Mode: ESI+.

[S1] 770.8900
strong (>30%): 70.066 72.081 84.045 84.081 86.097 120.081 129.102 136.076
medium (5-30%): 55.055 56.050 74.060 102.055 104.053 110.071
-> Fragments with one fitting formula: 136.076 C8H10NO+, 129.102 C6H13N2O+, 120.081 C8H10N+, 110.071 C5H8N3+, 102.055 C4H8NO2+, 86.097 C5H12N+, 84.081 C5H10N+, 84.045 C4H6NO+, 74.060 C3H8NO+, 72.081 C4H10N+, 70.066 C4H8N+, 56.050 C3H6N+, 55.055 C4H7+. Commonly read as 136.076 (tyrosine immonium), 120.081 (phenylalanine immonium), 110.071 (histidine immonium), though other structures fit. RT 275 s.

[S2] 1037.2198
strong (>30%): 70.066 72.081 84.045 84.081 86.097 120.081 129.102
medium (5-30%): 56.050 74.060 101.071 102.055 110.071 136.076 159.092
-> Fragments with one fitting formula: 159.092 C10H11N2+, 136.076 C8H10NO+, 129.102 C6H13N2O+, 120.081 C8H10N+, 110.071 C5H8N3+, 102.055 C4H8NO2+, 101.071 C4H9N2O+, 86.097 C5H12N+, 84.081 C5H10N+, 84.045 C4H6NO+, 74.060 C3H8NO+, 72.081 C4H10N+, 70.066 C4H8N+, 56.050 C3H6N+. Commonly read as 136.076 (tyrosine immonium), 120.081 (phenylalanine immonium), 110.071 (histidine immonium), though other structures fit. RT 276 s.

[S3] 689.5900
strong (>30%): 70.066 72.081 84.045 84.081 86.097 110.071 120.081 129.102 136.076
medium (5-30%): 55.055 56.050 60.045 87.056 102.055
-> Fragments with one fitting formula: 136.076 C8H10NO+, 129.102 C6H13N2O+, 120.081 C8H10N+, 110.071 C5H8N3+, 102.055 C4H8NO2+, 87.056 C3H7N2O+, 86.097 C5H12N+, 84.081 C5H10N+, 84.045 C4H6NO+, 72.081 C4H10N+, 70.066 C4H8N+, 60.045 C2H6NO+, 56.050 C3H6N+, 55.055 C4H7+. Commonly read as 136.076 (tyrosine immonium), 120.081 (phenylalanine immonium), 110.071 (histidine immonium), though other structures fit. RT 276 s.

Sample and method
Source: Mus musculus
Mass spectrometer: Q Exactive
Preparation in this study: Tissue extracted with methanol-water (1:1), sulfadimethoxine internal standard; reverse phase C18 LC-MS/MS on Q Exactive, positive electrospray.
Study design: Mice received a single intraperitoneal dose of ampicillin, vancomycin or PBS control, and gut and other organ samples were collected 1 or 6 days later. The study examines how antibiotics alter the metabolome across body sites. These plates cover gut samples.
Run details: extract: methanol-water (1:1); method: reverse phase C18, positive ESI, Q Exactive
Title: ABX 3D Mouse Plates 1-16
Accession: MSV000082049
